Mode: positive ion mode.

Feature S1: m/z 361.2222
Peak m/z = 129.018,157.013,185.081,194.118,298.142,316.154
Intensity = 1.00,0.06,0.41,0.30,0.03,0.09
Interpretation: By mass alone: 157.013 C6H5O5+, 129.018 C5H5O4+. No formula scored well. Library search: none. RT 101 s.

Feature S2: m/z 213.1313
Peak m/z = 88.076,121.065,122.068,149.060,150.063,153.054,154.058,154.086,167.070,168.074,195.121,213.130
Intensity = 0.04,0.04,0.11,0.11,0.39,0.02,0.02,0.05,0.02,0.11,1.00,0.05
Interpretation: Composition C11H18NO3+; not identified further. What was isolated is the M+1 isotope of that ion. RT 103 s.

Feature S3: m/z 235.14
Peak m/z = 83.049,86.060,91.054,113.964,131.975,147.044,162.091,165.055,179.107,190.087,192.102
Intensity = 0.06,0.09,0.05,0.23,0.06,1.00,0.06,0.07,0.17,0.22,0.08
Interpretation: By mass alone: 86.060 C4H8NO+, 83.049 C5H7O+. No formula scored well. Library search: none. RT 104 s.

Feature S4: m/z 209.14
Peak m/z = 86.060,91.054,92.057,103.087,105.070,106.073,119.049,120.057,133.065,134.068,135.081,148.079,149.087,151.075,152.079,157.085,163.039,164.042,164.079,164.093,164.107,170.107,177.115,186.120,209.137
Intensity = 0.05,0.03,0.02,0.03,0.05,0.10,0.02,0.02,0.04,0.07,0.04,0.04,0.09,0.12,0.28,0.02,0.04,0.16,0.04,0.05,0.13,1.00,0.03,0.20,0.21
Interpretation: By mass alone: 164.107 C10H14NO+, 164.093 C7H10N5+, 151.075 C9H11O2+. No formula scored well. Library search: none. RT 114 s.

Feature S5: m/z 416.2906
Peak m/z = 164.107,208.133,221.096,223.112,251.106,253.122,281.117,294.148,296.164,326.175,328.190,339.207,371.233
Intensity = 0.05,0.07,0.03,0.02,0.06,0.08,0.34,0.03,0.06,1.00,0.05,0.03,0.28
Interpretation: By mass alone: 164.107 C10H14NO+. No formula scored well. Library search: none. RT 115 s.

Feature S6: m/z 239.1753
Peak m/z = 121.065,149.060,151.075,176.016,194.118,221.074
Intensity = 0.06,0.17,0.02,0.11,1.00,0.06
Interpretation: By mass alone: 121.065 C8H9O+. No formula scored well. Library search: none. RT 119 s.

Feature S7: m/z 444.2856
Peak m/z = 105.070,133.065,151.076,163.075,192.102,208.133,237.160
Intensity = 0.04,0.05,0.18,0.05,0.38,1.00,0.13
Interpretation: By mass alone: 151.076 C9H11O2+. No formula scored well. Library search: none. RT 119 s.

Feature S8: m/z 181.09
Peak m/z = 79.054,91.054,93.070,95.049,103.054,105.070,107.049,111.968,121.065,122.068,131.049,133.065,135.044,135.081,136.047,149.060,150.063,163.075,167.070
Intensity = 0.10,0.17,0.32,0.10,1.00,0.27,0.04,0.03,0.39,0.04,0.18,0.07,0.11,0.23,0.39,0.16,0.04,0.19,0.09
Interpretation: By mass alone: 105.070 C8H9+. No formula scored well. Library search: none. RT 120 s.

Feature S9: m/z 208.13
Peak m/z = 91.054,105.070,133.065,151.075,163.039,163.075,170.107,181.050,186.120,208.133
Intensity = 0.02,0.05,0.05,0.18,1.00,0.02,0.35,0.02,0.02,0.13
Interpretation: No formula scored well. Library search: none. RT 120 s.

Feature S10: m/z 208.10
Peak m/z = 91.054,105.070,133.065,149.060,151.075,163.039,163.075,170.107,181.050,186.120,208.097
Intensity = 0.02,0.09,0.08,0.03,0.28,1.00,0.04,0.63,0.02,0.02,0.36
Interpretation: No formula scored well. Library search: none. RT 124 s.

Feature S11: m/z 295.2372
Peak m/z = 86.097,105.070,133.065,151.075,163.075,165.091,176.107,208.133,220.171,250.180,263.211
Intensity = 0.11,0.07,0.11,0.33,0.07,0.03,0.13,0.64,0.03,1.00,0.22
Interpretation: By mass alone: 151.075 C9H11O2+, 105.070 C8H9+, 86.097 C5H12N+. No formula scored well. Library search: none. RT 125 s.

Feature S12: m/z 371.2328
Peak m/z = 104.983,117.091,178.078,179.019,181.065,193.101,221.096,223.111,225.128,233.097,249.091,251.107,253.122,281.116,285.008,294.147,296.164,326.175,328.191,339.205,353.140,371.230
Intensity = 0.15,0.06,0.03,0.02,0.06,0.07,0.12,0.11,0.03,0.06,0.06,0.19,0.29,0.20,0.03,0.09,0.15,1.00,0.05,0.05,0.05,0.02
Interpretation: By mass alone: 117.091 C6H13O2+. No formula scored well. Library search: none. RT 129 s.

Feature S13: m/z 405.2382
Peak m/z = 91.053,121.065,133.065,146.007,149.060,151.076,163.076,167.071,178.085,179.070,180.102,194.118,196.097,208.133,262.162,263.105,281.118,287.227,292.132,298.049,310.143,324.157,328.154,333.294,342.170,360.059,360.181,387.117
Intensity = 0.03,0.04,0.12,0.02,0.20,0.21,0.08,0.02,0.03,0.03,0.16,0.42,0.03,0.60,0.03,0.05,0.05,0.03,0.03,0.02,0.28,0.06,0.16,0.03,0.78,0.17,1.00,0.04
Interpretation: By mass alone: 151.076 C9H11O2+. No formula scored well. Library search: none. RT 129 s.

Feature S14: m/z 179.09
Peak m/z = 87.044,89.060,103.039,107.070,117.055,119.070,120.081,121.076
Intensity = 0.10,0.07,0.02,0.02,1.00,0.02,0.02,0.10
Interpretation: By mass alone: 117.055 C5H9O3+, 89.060 C4H9O2+, 87.044 C4H7O2+. No formula scored well. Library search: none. RT 134 s.

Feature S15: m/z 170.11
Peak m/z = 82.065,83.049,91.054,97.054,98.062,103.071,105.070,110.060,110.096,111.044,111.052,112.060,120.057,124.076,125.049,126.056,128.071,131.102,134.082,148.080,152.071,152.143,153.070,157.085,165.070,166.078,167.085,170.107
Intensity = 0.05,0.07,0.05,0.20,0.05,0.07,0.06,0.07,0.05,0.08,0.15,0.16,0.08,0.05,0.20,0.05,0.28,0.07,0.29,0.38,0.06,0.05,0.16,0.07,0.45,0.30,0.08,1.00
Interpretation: By mass alone: 105.070 C8H9+, 91.054 C7H7+. No formula scored well. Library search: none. RT 138 s.

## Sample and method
Source given for the study: environmental samples
MS platform: Q Exactive
Preparation in this study: Dissolved organic matter extracted by solid phase extraction (PPL); untargeted LC-MS/MS on a Q Exactive.
Run details: material: coral reef dissolved organic matter (PPL extract); setting: coral reef incubation experiment; extract: solid phase extraction PPL
Title: Coral reef DOM - REACTOME Hawaii 2017
Repository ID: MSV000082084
